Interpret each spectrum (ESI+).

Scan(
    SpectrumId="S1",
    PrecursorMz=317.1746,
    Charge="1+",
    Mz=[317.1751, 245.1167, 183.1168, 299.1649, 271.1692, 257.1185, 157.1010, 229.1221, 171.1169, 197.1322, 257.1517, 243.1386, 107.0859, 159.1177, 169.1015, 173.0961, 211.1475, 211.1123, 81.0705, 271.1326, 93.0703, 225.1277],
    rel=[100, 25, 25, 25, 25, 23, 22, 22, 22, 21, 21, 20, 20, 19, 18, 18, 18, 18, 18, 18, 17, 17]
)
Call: Ion formula C19H25O4+; adduct and structure open. Confidence 0.98. Observed at 6.9 min.
Peak formulas, by exact mass: 81.0705 = C6H9+; 93.0703 = C7H9+; 107.0859 = C8H11+; 157.1010 = C12H13+; 159.1177 = C12H15+; 169.1015 = C13H13+; 171.1169 = C13H15+; 173.0961 = C12H13O+; 183.1168 = C14H15+; 197.1322 = C15H17+; 211.1123 = C15H15O+; 225.1277 = C16H17O+ (C3H8O3 lost); 229.1221 = C15H17O2+ (C4H8O2 lost); 243.1386 = C16H19O2+ (C3H6O2 lost); 257.1185 = C16H17O3+ (C3H8O lost); 271.1326 = C17H19O3+ (C2H6O lost); 271.1692 = C18H23O2+ (CH2O2 lost); 299.1649 = C19H23O3+ (H2O lost); 317.1751 = C19H25O4+ (precursor)

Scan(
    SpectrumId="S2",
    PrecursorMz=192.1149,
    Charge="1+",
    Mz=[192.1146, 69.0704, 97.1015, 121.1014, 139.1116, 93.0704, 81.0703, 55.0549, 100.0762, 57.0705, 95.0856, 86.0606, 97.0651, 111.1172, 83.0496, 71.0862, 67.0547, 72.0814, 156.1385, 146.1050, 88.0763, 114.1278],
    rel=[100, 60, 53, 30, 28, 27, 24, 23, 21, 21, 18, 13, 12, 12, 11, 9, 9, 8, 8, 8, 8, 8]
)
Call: Neutral losses: HCl to 156.1385. Small ions: 156.1385 C9H18NO+, 139.1116 C9H15O+, 121.1014 C9H13+, 114.1278 C7H16N+, 111.1172 C8H15+, 100.0762 C5H10NO+, 97.1015 C7H13+, 97.0651 C6H9O+, 95.0856 C7H11+, 93.0704 C7H9+, 88.0763 C4H10NO+, 86.0606 C4H8NO+, 83.0496 C5H7O+, 81.0703 C6H9+, 72.0814 C4H10N+, 71.0862 C5H11+, 69.0704 C5H9+, 67.0547 C5H7+, 57.0705 C4H9+. Formula: undetermined. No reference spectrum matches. Observed at 6.9 min.

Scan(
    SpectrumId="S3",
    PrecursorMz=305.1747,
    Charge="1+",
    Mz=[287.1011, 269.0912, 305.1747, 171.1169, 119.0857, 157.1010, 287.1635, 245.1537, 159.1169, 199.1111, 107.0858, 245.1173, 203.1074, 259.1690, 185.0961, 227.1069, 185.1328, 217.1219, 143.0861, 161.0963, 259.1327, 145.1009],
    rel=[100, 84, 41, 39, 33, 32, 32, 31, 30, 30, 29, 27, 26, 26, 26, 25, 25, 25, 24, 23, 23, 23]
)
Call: Ion formula C18H25O4+; adduct and structure open. Confidence 1.00. Observed at 7.0 min.
Peak formulas, by exact mass: 107.0858 = C8H11+; 119.0857 = C9H11+; 143.0861 = C11H11+; 145.1009 = C11H13+; 157.1010 = C12H13+; 159.1169 = C12H15+; 161.0963 = C11H13O+; 171.1169 = C13H15+; 185.0961 = C13H13O+; 185.1328 = C14H17+; 203.1074 = C13H15O2+; 217.1219 = C14H17O2+ (C4H8O2 lost); 227.1069 = C15H15O2+ (C3H10O2 lost); 245.1173 = C15H17O3+ (C3H8O lost); 245.1537 = C16H21O2+ (C2H4O2 lost); 259.1327 = C16H19O3+ (C2H6O lost); 259.1690 = C17H23O2+ (CH2O2 lost); 305.1747 = C18H25O4+ (precursor)

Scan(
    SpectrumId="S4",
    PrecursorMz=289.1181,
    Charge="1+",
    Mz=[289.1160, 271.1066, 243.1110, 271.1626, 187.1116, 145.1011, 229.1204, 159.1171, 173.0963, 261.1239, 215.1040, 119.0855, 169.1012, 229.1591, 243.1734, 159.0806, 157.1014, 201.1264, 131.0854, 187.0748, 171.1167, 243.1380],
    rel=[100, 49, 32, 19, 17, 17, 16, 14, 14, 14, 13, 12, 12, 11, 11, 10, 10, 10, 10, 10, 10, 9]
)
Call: Neutral losses: CO to 261.1239. Small ions: 169.1012 C13H13+, 159.1171 C12H15+, 157.1014 C12H13+, 145.1011 C11H13+, 131.0854 C10H11+, 119.0855 C9H11+. Formula: undetermined. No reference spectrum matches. Observed at 7.0 min.

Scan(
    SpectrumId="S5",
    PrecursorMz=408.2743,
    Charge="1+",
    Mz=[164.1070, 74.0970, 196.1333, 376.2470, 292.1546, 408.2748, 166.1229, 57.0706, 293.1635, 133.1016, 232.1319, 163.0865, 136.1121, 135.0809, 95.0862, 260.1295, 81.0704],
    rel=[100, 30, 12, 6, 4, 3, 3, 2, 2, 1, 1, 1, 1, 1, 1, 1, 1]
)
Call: Ion formula probably C23H38NO5+. Confidence 0.80. Observed at 7.1 min.
Peak formulas, by exact mass: 74.0970 = C4H12N+; 164.1070 = C10H14NO+; 196.1333 = C11H18NO2+; 292.1546 = C16H22NO4+; 408.2748 = C23H38NO5+ (precursor)

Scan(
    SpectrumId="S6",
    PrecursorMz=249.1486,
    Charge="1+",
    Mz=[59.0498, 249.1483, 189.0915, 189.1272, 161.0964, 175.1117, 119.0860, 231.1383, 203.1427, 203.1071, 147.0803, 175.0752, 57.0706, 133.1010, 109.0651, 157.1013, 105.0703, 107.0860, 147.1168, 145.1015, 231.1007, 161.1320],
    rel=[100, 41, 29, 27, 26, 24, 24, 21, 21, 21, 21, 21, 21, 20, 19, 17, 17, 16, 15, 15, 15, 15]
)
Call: C15H21O3+; most likely C15H20O3 as [M+H]+. No structure assigned. Confidence 0.89. Observed at 7.2 min.
Peak formulas, by exact mass: 57.0706 = C4H9+; 59.0498 = C3H7O+; 105.0703 = C8H9+; 107.0860 = C8H11+; 109.0651 = C7H9O+; 119.0860 = C9H11+; 133.1010 = C10H13+; 145.1015 = C11H13+; 147.0803 = C10H11O+; 147.1168 = C11H15+; 157.1013 = C12H13+ (C3H8O3 lost); 161.0964 = C11H13O+ (C4H8O2 lost); 161.1320 = C12H17+ (C3H4O3 lost); 175.0752 = C11H11O2+ (C4H10O lost); 175.1117 = C12H15O+ (C3H6O2 lost); 189.0915 = C12H13O2+ (C3H8O lost); 189.1272 = C13H17O+ (C2H4O2 lost); 203.1071 = C13H15O2+ (C2H6O lost); 203.1427 = C14H19O+ (CH2O2 lost); 231.1383 = C15H19O2+ (H2O lost); 249.1483 = C15H21O3+ (precursor)

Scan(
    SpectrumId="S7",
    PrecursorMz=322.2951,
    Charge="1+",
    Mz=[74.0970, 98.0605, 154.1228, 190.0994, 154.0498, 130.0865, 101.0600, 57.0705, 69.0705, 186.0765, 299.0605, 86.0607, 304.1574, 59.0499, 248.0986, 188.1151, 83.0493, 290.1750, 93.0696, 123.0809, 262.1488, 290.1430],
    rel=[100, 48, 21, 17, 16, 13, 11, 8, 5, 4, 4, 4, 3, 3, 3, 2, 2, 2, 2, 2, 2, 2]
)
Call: Small ions: 101.0600 C5H9O2+, 98.0605 C5H8NO+, 74.0970 C4H12N+, 69.0705 C5H9+, 57.0705 C4H9+. Formula: undetermined. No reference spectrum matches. Observed at 7.2 min.

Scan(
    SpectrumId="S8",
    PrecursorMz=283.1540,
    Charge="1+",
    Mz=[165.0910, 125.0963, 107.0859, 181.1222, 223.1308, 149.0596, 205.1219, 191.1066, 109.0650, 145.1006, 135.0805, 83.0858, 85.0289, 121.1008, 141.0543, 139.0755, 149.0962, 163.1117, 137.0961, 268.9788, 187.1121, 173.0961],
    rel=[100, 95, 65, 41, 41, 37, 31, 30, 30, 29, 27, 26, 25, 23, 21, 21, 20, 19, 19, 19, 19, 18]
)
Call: C15H23O5+; most likely C15H22O5 as [M+H]+. No structure assigned. Confidence 0.83. Observed at 7.2 min.
Peak formulas, by exact mass: 83.0858 = C6H11+; 85.0289 = C4H5O2+; 107.0859 = C8H11+; 109.0650 = C7H9O+; 121.1008 = C9H13+; 125.0963 = C8H13O+; 135.0805 = C9H11O+; 137.0961 = C9H13O+; 139.0755 = C8H11O2+; 141.0543 = C7H9O3+; 145.1006 = C11H13+; 149.0596 = C9H9O2+; 149.0962 = C10H13O+; 163.1117 = C11H15O+; 165.0910 = C10H13O2+; 173.0961 = C12H13O+; 181.1222 = C11H17O2+; 187.1121 = C13H15O+ (C2H8O4 lost); 191.1066 = C12H15O2+ (C3H8O3 lost); 205.1219 = C13H17O2+ (C2H6O3 lost)

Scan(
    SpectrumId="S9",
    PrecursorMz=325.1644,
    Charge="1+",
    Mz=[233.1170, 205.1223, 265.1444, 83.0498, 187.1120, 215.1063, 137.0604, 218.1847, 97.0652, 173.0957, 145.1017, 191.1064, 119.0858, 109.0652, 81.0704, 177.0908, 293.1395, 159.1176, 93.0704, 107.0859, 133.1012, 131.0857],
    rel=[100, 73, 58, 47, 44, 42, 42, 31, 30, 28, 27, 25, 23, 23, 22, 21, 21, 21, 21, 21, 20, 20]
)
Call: C17H25O6+; most likely C17H24O6 as [M+H]+. No structure assigned. Confidence 0.84. Observed at 7.2 min.
Peak formulas, by exact mass: 81.0704 = C6H9+; 83.0498 = C5H7O+; 93.0704 = C7H9+; 97.0652 = C6H9O+; 107.0859 = C8H11+; 109.0652 = C7H9O+; 119.0858 = C9H11+; 131.0857 = C10H11+; 133.1012 = C10H13+; 137.0604 = C8H9O2+; 145.1017 = C11H13+; 159.1176 = C12H15+; 173.0957 = C12H13O+; 177.0908 = C11H13O2+; 187.1120 = C13H15O+; 191.1064 = C12H15O2+; 205.1223 = C13H17O2+; 215.1063 = C14H15O2+; 233.1170 = C14H17O3+ (C3H8O3 lost); 265.1444 = C15H21O4+ (C2H4O2 lost); 293.1395 = C16H21O5+ (CH4O lost)

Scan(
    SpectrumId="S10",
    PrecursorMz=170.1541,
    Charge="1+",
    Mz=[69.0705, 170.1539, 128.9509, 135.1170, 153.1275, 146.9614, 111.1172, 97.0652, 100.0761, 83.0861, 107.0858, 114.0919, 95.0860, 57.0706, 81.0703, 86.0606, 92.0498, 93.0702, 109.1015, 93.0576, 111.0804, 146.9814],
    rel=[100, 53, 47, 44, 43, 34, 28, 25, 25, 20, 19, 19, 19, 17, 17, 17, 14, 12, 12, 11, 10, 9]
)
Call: C10H20NO+; most likely C10H19NO as [M+H]+. No structure assigned. Confidence 0.74. Observed at 7.3 min.
Peak formulas, by exact mass: 57.0706 = C4H9+; 69.0705 = C5H9+; 81.0703 = C6H9+ (C4H11NO lost); 83.0861 = C6H11+ (C4H9NO lost); 86.0606 = C4H8NO+ (C6H12 lost); 93.0702 = C7H9+ (C3H11NO lost); 95.0860 = C7H11+ (C3H9NO lost); 97.0652 = C6H9O+ (C4H11N lost); 100.0761 = C5H10NO+ (C5H10 lost); 107.0858 = C8H11+ (C2H9NO lost); 109.1015 = C8H13+ (C2H7NO lost); 111.0804 = C7H11O+ (C3H9N lost); 111.1172 = C8H15+ (C2H5NO lost); 114.0919 = C6H12NO+ (C4H8 lost); 135.1170 = C10H15+ (H2O + NH3 lost); 153.1275 = C10H17O+ (NH3 lost); 170.1539 = C10H20NO+ (precursor)

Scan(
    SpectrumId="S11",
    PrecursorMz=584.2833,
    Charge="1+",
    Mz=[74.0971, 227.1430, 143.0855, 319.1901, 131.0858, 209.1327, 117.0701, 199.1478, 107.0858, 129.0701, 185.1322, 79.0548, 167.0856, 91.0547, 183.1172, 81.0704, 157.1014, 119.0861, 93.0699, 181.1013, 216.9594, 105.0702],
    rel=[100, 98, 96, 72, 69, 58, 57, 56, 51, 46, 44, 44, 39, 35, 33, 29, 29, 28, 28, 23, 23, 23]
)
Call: Small ions: 157.1014 C12H13+, 143.0855 C11H11+, 131.0858 C10H11+, 129.0701 C10H9+, 119.0861 C9H11+, 117.0701 C9H9+, 107.0858 C8H11+, 105.0702 C8H9+, 93.0699 C7H9+, 91.0547 C7H7+, 81.0704 C6H9+, 79.0548 C6H7+, 74.0971 C4H12N+. Possible markers: 91.0547 (benzyl or tropylium). Formula: undetermined. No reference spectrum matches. Observed at 7.3 min.

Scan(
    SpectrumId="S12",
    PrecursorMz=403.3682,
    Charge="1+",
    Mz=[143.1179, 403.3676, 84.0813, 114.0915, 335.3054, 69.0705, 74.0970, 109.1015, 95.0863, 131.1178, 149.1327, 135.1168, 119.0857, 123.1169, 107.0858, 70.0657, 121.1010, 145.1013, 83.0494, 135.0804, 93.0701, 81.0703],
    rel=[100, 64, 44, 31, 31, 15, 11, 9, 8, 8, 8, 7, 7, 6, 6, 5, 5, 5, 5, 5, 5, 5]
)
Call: C26H47N2O+; most likely C26H46N2O as [M+H]+. No structure assigned. Confidence 0.85. Observed at 7.4 min.
Peak formulas, by exact mass: 69.0705 = C5H9+; 70.0657 = C4H8N+; 74.0970 = C4H12N+; 81.0703 = C6H9+; 83.0494 = C5H7O+; 84.0813 = C5H10N+; 93.0701 = C7H9+; 95.0863 = C7H11+; 107.0858 = C8H11+; 109.1015 = C8H13+; 114.0915 = C6H12NO+; 119.0857 = C9H11+; 121.1010 = C9H13+; 123.1169 = C9H15+; 131.1178 = C6H15N2O+; 135.0804 = C9H11O+; 135.1168 = C10H15+; 143.1179 = C7H15N2O+; 145.1013 = C11H13+; 149.1327 = C11H17+; 403.3676 = C26H47N2O+ (precursor)

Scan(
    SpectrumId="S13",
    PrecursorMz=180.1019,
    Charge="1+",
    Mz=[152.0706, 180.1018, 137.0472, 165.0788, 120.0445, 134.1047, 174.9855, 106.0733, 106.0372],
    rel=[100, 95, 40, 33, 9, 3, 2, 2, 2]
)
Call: Tentatively ethyl 4-(methylamino)benzoate, CCOC(=O)c1ccc(NC)cc1 (C10H13NO2, [M+H]+). Likely class: Benzene and substituted derivatives. Confidence 0.54. Observed at 7.4 min.
Chance of each structure for C10H13NO2 [M+H]+: ethyl 4-(methylamino)benzoate, CCOC(=O)c1ccc(NC)cc1 0.54; none of these 0.46
Peak formulas, by exact mass: 120.0445 = C7H6NO+ (C3H8O lost); 137.0472 = C7H7NO2+•; 152.0706 = C8H10NO2+ (C2H4 lost); 165.0788 = C9H11NO2+•; 180.1018 = C10H14NO2+ (precursor)

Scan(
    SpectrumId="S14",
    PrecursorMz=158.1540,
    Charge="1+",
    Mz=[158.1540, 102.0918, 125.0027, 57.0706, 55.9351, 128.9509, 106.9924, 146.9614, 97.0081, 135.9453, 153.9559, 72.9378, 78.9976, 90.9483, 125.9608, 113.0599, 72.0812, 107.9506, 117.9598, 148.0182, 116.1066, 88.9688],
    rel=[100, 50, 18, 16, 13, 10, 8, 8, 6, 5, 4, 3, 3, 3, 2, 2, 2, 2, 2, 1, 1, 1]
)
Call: C9H20NO+; most likely C9H19NO as [M+H]+. No structure assigned. Observed at 7.4 min.

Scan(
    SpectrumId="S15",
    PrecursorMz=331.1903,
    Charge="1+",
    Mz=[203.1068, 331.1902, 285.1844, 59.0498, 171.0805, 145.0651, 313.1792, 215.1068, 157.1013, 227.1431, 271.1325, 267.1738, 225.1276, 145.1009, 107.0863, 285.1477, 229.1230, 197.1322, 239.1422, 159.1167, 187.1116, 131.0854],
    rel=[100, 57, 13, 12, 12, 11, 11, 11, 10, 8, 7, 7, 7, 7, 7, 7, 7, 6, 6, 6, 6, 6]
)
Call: Tentatively 15-Hydroxy-7-oxodehydroabietic acid, CC(C)(O)c1ccc2c(c1)C(=O)CC1C(C)(C(=O)O)CCCC21C or a related isomer (C20H26O4, [M+H]+). A better scan would help confirm this. Confidence 0.68. Observed at 7.4 min.
Chance of each structure for C20H26O4 [M+H]+: 15-Hydroxy-7-oxodehydroabietic acid, CC(C)(O)c1ccc2c(c1)C(=O)CC1C(C)(C(=O)O)CCCC21C 0.45; CC(C)c1ccc2c(c1)C(=O)CC1C2(C)CCC(O)C1(C)C(=O)O 0.03; none of these 0.52
Peak formulas, by exact mass: 59.0498 = C3H7O+; 107.0863 = C8H11+; 131.0854 = C10H11+; 145.0651 = C10H9O+; 145.1009 = C11H13+; 157.1013 = C12H13+; 159.1167 = C12H15+; 171.0805 = C12H11O+; 187.1116 = C13H15O+; 197.1322 = C15H17+; 203.1068 = C13H15O2+; 215.1068 = C14H15O2+; 225.1276 = C16H17O+; 227.1431 = C16H19O+; 229.1230 = C15H17O2+; 331.1902 = C20H27O4+ (precursor)

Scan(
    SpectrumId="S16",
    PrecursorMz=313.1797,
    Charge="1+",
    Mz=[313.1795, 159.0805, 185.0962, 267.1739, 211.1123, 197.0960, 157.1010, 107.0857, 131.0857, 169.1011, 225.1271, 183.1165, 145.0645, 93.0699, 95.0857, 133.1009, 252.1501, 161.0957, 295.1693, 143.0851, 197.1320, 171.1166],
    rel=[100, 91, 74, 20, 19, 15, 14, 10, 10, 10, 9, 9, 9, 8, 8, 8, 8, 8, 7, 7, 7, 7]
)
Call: C20H25O3+; most likely C20H24O3 as [M+H]+. No structure assigned. Likely class: Prenol lipids. Confidence 0.78. Observed at 7.4 min.
Chance of each structure: C=C(C)c1ccc2c(c1)C(=O)CC1C(C)(C(=O)O)CCCC21C as [M+H]+ (in silico) 0.09; 15-Hydroxy-7-oxodehydroabietic acid, CC(C)(O)c1ccc2c(c1)C(=O)CC1C(C)(C(=O)O)CCCC21C as [M+H-H2O]+ 0.08; none of these 0.83
Peak formulas, by exact mass: 93.0699 = C7H9+; 95.0857 = C7H11+; 107.0857 = C8H11+; 131.0857 = C10H11+; 133.1009 = C10H13+; 143.0851 = C11H11+; 145.0645 = C10H9O+; 157.1010 = C12H13+; 159.0805 = C11H11O+; 161.0957 = C11H13O+; 169.1011 = C13H13+; 171.1166 = C13H15+; 183.1165 = C14H15+; 185.0962 = C13H13O+; 197.0960 = C14H13O+; 197.1320 = C15H17+; 211.1123 = C15H15O+; 225.1271 = C16H17O+ (C4H8O2 lost); 295.1693 = C20H23O2+ (H2O lost); 313.1795 = C20H25O3+ (precursor)

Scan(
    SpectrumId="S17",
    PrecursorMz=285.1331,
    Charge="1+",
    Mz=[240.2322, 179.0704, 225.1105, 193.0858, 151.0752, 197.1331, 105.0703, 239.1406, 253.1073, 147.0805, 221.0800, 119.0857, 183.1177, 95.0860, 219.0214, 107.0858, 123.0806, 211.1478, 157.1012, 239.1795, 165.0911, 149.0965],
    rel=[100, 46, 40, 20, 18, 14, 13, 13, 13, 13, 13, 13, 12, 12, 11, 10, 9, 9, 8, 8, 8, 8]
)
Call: C14H21O6+; most likely C14H20O6 as [M+H]+. No structure assigned. Observed at 7.4 min.

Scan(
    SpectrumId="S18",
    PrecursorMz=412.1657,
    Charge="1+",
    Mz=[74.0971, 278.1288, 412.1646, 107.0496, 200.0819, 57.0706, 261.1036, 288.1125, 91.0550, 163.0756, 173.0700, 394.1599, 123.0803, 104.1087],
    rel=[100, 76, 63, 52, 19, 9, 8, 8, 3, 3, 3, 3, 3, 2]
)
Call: Ion formula C25H22N3O3+; adduct and structure open. Likely class: Benzene and substituted derivatives. Confidence 1.00. Observed at 7.4 min.
Peak formulas, by exact mass: 57.0706 = C4H9+; 107.0496 = C7H7O+; 200.0819 = C11H10N3O+; 261.1036 = C17H13N2O+; 278.1288 = C17H16N3O+; 412.1646 = C25H22N3O3+ (precursor)

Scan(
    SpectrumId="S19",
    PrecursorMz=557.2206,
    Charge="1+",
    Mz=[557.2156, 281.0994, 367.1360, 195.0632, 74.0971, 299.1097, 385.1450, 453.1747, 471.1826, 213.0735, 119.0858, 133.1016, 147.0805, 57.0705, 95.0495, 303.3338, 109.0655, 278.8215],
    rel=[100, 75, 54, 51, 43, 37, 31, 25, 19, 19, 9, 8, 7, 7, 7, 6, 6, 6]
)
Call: Small ions: 147.0805 C10H11O+, 133.1016 C10H13+, 119.0858 C9H11+, 109.0655 C7H9O+, 95.0495 C6H7O+, 57.0705 C4H9+. Formula: undetermined. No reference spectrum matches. Observed at 7.5 min.

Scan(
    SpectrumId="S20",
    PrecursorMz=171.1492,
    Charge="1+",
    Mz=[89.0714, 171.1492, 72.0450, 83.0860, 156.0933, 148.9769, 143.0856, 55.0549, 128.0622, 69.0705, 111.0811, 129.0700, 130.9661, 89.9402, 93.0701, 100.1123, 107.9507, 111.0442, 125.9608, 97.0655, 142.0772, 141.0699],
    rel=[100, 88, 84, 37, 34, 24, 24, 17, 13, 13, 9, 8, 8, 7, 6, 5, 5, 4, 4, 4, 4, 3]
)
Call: Tentatively 3-Cyclohexyl-1,1-dimethylurea, CN(C)C(=O)NC1CCCCC1 (C9H18N2O, [M+H]+). Confidence 0.54. Observed at 7.5 min.
Chance of each structure for C9H18N2O [M+H]+: 3-Cyclohexyl-1,1-dimethylurea, CN(C)C(=O)NC1CCCCC1 0.54; none of these 0.46
Peak formulas, by exact mass: 55.0549 = C4H7+; 69.0705 = C5H9+; 72.0450 = C3H6NO+ (C6H13N lost); 83.0860 = C6H11+ (C3H8N2O lost); 89.0714 = C3H9N2O+ (C6H10 lost); 93.0701 = C7H9+ (C2H10N2O lost); 100.1123 = C6H14N+ (C3H5NO lost); 111.0811 = C7H11O+ (C2H8N2 lost); 171.1492 = C9H19N2O+ (precursor)

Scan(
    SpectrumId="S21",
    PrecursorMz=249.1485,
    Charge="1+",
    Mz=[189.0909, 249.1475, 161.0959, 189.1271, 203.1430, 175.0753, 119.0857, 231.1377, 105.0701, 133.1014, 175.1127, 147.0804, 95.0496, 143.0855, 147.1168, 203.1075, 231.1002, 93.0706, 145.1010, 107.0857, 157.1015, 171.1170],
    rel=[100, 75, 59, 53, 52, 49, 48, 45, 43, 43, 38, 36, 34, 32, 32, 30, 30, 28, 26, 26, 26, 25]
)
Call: Neutral losses: H2O to 231.1377, CH2O2 to 203.1430, C2H6O to 203.1075, C2H4O2 to 189.1271. Small ions: 171.1170 C13H15+, 157.1015 C12H13+, 147.1168 C11H15+, 147.0804 C10H11O+, 143.0855 C11H11+, 133.1014 C10H13+, 119.0857 C9H11+, 107.0857 C8H11+, 105.0701 C8H9+, 95.0496 C6H7O+. Formula: undetermined. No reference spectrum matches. Observed at 7.5 min.

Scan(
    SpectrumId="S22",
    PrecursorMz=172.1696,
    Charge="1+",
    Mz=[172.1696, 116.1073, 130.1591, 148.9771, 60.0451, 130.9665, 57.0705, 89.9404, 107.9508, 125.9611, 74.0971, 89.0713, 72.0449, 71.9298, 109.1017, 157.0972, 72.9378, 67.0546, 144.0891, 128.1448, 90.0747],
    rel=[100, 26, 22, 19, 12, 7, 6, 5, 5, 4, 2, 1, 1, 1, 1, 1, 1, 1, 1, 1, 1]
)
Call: Tentatively N,N-Dibutylacetamide, CCCCN(CCCC)C(C)=O (C10H21NO, [M+H]+). Likely class: Carboxylic acids and derivatives. Confidence 0.67. Observed at 7.6 min.
Chance of each structure for C10H21NO [M+H]+: N,N-Dibutylacetamide, CCCCN(CCCC)C(C)=O 0.67; none of these 0.33
Peak formulas, by exact mass: 57.0705 = C4H9+; 60.0451 = C2H6NO+; 74.0971 = C4H12N+ (C6H10O lost); 116.1073 = C6H14NO+ (C4H8 lost); 130.1591 = C8H20N+ (C2H2O lost); 172.1696 = C10H22NO+ (precursor)

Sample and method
Source given for the study: environmental samples
Instrument: Q Exactive HF
Study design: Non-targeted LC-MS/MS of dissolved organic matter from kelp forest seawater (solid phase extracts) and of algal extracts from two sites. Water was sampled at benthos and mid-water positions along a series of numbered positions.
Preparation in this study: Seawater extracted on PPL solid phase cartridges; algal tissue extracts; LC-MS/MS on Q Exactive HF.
Setting: kelp forest site 1
Material: seawater dissolved organic matter
Extract: PPL solid phase extraction
Water position: Benthos
Study: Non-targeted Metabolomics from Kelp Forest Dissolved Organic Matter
